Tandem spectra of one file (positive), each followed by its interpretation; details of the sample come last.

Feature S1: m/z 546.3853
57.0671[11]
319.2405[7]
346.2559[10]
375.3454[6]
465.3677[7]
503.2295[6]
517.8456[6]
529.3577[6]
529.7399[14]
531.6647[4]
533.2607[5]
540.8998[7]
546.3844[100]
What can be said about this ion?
Tentative composition C29H53N3NaO5+. A better scan would help confirm this. RT = 2.7 min

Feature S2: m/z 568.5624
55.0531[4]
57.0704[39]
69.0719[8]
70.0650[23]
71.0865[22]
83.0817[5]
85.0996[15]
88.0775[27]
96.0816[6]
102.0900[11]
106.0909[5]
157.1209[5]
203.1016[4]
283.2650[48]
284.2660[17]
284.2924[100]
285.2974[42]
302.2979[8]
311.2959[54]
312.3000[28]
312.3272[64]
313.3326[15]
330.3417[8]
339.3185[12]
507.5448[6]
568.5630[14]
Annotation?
Tentative composition C36H74NO3+. (p = 0.61). RT = 3.7 min.
Annotated peaks: 55.0531 C4H7+; 57.0704 C4H9+; 70.0650 C4H8N+; 71.0865 C5H11+; 85.0996 C6H13+; 96.0816 C6H10N+; 102.0900 C5H12NO+; 157.1209 C9H17O2+; 283.2650 C18H35O2+; 284.2924 C18H38NO+; 311.2959 C20H39O2+; 312.3272 C20H42NO+; 507.5448 C35H71O+ (loss of CH3NO2); 568.5630 C36H74NO3+ (precursor)

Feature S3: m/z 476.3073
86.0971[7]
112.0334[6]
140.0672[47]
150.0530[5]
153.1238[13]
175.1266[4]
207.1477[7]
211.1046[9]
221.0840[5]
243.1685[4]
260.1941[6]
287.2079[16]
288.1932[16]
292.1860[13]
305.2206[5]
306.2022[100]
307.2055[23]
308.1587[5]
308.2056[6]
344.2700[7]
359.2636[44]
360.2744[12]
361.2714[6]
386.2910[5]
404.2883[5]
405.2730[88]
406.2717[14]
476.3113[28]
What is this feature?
Tentative composition C24H43N3NaO5+. Another ion of the same compound would help confirm this. (p = 0.87). RT = 2.2 min.
Annotated peaks: 86.0971 C5H12N+; 153.1238 C8H18NaO+; 211.1046 C8H16N2NaO3+; 260.1941 C12H26N3O3+; 344.2700 C21H34N3O+; 359.2636 C20H36N2NaO2+; 360.2744 C19H38NO5+; 386.2910 C21H40NO5+ (loss of C3H3N2Na); 406.2717 C22H36N3O4+ (loss of C2H7NaO); 476.3113 C24H43N3NaO5+ (precursor)

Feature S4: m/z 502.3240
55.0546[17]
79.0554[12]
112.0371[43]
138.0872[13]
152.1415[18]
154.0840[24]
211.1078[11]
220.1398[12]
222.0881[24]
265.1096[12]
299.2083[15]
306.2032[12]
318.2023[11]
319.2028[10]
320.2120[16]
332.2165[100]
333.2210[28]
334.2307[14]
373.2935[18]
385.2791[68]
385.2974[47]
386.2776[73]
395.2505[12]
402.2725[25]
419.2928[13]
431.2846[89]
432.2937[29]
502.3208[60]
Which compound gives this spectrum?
Low-mass fragments fit 79.0554 C6H7+, 55.0546 C4H7+. Tentative formulas, best first: C24H50NNaO6P+ (100% of fragment height). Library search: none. RT = 2.4 min

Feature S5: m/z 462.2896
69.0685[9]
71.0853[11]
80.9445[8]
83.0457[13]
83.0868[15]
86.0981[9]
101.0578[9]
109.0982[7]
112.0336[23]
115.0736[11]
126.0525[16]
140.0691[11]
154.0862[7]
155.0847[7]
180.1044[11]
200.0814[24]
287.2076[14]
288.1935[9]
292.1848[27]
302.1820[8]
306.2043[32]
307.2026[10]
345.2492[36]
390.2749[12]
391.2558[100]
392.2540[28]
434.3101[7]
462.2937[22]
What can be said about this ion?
Low-mass fragments fit 83.0868 C6H11+, 71.0853 C5H11+, 69.0685 C5H9+. No formula scored well. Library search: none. RT = 2.2 min

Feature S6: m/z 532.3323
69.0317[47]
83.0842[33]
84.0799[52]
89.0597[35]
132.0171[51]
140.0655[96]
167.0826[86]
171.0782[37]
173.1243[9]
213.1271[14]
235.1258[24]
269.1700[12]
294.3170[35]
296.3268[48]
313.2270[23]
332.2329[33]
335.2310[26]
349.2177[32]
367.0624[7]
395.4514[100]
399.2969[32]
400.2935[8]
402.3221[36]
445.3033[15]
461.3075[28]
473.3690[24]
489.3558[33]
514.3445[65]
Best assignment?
Low-mass fragments fit 89.0597 C4H9O2+, 84.0799 C5H10N+, 83.0842 C6H11+. Possible markers: 89.0597 (polyethylene glycol unit), 84.0799 (lysine or pipecolate immonium). No formula scored well. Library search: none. RT = 2.3 min

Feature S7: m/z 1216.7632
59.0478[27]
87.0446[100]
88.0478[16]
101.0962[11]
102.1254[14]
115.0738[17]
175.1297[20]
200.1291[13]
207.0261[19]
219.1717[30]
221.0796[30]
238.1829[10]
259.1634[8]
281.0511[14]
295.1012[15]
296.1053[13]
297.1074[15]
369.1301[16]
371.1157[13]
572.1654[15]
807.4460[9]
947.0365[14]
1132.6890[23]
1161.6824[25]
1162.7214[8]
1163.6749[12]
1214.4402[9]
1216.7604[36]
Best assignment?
Low-mass fragments fit 87.0446 C4H7O2+, 59.0478 C3H7O+. No formula scored well. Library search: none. RT = 3.3 min

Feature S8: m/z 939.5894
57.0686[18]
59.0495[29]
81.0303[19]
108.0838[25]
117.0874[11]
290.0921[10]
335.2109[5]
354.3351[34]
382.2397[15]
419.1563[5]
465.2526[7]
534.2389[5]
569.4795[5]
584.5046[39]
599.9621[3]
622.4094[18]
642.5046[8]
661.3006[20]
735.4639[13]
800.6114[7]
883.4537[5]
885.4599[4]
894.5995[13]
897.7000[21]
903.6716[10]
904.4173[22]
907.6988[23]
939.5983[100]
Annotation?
Low-mass fragments fit 59.0495 C3H7O+, 57.0686 C4H9+. No formula scored well. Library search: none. RT = 3.2 min

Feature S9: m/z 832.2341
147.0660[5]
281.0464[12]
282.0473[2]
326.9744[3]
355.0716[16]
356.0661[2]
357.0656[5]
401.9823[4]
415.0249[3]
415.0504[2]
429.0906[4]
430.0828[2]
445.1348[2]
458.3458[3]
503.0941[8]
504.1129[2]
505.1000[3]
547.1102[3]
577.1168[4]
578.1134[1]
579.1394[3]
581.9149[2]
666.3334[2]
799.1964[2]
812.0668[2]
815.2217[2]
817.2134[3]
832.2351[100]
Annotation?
Reads as siloxane background ion. A better scan would help confirm this. (p = 0.93). RT = 3.4 min

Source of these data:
Species: Antarctic bacteria
Mass spectrometer: Agilent QTOF
Preparation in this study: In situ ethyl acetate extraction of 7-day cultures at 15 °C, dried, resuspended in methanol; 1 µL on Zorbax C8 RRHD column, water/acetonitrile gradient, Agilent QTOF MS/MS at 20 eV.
Medium: ISP4
Treatment: sodium nitroprusside (SNP)
Dataset: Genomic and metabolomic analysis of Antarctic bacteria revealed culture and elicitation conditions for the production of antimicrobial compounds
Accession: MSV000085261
